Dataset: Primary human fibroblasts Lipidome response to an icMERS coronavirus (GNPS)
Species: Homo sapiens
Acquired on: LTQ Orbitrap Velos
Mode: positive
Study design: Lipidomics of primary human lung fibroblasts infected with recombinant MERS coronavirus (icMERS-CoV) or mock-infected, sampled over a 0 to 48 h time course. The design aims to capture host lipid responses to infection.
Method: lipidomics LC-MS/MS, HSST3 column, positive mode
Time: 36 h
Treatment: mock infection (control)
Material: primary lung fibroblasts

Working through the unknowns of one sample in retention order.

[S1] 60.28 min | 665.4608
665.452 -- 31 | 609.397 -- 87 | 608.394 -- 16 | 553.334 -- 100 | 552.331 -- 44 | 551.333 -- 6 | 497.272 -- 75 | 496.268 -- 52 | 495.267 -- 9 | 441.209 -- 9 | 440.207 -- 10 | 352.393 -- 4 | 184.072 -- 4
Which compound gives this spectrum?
Best ion formula, uncertain: C42H64O4P+. What was isolated is the M+2 isotope of that ion.

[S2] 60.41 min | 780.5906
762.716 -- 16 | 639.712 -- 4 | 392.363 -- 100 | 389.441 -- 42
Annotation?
Probably PE 40:3, C45H84NO8P, as [M+H-H2O]+. Estimated probability 0.74.

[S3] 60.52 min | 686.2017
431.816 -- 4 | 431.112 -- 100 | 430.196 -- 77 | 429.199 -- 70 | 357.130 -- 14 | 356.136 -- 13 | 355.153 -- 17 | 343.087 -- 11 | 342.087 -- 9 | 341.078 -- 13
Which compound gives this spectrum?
Reads as siloxane background ion. This scan alone may not settle the call. Estimated probability 0.93.

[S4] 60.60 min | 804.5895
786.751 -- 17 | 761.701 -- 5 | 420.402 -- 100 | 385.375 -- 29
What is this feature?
The ion is C47H83NO7P+. This scan alone may not settle the call. Some main peaks are unassigned, so the spectrum may be mixed.

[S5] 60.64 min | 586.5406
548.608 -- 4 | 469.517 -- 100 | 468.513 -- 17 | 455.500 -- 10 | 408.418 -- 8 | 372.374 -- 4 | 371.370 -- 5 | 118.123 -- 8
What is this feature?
Best ion formula, uncertain: C35H72NO5+. This scan alone may not settle the call.

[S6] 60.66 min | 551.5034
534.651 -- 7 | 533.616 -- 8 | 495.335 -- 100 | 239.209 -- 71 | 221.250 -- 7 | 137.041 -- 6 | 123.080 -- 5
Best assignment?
The ion is C35H67O4+. This scan alone may not settle the call.

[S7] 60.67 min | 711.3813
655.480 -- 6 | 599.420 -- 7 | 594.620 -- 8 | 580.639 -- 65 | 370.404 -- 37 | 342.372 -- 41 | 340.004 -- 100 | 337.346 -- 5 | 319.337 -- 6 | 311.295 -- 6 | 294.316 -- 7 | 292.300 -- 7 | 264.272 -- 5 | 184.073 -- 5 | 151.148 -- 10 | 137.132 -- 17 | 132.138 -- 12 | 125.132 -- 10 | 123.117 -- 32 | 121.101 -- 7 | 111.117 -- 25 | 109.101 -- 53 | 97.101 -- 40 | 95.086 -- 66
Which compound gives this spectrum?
Fragments with one fitting formula: 151.148 C11H19+, 137.132 C10H17+, 132.138 C7H18NO+, 125.132 C9H17+, 123.117 C9H15+, 121.101 C9H13+, 111.117 C8H15+, 109.101 C8H13+, 97.101 C7H13+, 95.086 C7H11+.

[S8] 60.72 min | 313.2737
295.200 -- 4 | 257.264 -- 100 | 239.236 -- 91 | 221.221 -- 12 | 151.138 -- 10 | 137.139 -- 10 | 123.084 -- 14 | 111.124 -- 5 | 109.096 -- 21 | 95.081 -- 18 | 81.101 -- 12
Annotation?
Best ion formula, uncertain: C19H37O3+.

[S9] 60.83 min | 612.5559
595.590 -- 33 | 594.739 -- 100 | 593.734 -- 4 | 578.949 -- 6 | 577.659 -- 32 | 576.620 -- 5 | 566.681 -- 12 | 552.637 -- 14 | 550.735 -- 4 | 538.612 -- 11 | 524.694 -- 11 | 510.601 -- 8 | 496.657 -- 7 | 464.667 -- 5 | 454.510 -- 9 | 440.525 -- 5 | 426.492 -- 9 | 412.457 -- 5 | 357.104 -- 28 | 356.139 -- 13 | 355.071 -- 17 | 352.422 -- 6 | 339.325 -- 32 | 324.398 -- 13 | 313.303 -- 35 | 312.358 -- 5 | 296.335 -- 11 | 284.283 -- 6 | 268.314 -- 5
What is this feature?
Best ion formula, uncertain: C37H74NO5+. Some main peaks are unassigned, so the spectrum may be mixed.

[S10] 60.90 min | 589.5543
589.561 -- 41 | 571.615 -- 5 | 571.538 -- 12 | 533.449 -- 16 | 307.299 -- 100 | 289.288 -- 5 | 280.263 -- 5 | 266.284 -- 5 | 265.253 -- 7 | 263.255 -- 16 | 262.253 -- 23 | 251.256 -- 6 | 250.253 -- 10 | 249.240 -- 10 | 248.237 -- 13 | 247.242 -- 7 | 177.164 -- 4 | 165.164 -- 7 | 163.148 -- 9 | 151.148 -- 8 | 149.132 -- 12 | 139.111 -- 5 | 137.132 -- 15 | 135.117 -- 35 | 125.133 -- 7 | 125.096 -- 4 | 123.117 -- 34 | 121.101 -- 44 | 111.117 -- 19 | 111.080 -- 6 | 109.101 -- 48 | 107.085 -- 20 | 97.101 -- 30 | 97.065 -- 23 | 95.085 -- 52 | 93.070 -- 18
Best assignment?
Ion C39H73O3+, likely [M+H]+ of C39H72O3; structure open. Estimated probability 0.87.
Peak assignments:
  589.561 = precursor
  307.299 = C21H39O+
  289.288 = C21H37+
  265.253 = C18H33O+
  247.242 = C18H31+
  177.164 = C13H21+
  165.164 = C12H21+
  163.148 = C12H19+
  151.148 = C11H19+
  149.132 = C11H17+
  139.111 = C9H15O+
  137.132 = C10H17+
  135.117 = C10H15+
  125.133 = C9H17+
  125.096 = C8H13O+
  123.117 = C9H15+
  121.101 = C9H13+
  111.117 = C8H15+
  111.080 = C7H11O+
  109.101 = C8H13+
  107.085 = C8H11+
  97.101 = C7H13+
  97.065 = C6H9O+
  95.085 = C7H11+
  93.070 = C7H9+

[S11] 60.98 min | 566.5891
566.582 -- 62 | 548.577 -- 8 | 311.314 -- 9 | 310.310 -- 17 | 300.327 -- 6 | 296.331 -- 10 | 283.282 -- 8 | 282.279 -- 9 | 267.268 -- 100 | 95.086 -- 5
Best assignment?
Formula candidates: C37H76NO2+ 0.84. If right, neutral C37H75NO2, [M+H]+. Assuming C37H76NO2+: fragments: 548.577 C37H74NO+, 310.310 C20H40NO+, 300.327 C19H42NO+, 296.331 C20H42N+, 282.279 C18H36NO+, 267.268 C18H35O+, 95.086 C7H11+.

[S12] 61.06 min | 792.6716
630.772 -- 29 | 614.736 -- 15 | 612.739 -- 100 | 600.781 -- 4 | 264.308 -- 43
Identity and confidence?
The ion is C48H90NO7+. This scan alone may not settle the call. Some main peaks are unassigned, so the spectrum may be mixed.

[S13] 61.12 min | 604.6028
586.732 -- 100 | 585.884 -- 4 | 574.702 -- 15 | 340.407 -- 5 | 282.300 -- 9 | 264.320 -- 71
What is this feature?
The ion is C40H78NO2+. This scan alone may not settle the call. Some main peaks are unassigned, so the spectrum may be mixed.

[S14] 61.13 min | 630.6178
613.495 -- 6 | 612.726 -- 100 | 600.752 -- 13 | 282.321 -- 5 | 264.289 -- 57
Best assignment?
Reads as inorganic or metal-containing ion. Estimated probability 0.80.

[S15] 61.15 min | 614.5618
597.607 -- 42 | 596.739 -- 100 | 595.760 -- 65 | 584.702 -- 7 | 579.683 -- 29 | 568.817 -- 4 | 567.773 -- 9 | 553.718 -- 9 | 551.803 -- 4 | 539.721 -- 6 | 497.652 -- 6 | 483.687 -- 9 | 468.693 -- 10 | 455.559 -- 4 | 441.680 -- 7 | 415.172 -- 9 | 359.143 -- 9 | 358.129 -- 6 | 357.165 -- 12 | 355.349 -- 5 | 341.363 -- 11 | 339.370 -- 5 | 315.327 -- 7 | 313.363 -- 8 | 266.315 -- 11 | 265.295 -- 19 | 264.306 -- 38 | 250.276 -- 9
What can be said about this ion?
Reads as inorganic or metal-containing ion. Estimated probability 0.65.

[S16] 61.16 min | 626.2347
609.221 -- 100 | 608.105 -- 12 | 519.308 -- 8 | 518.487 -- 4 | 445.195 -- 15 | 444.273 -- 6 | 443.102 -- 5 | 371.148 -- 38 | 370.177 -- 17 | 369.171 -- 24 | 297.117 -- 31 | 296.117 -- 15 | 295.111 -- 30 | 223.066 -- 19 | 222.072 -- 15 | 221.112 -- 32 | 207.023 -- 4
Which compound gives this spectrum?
Reads as siloxane background ion. This scan alone may not settle the call. Estimated probability 0.93.
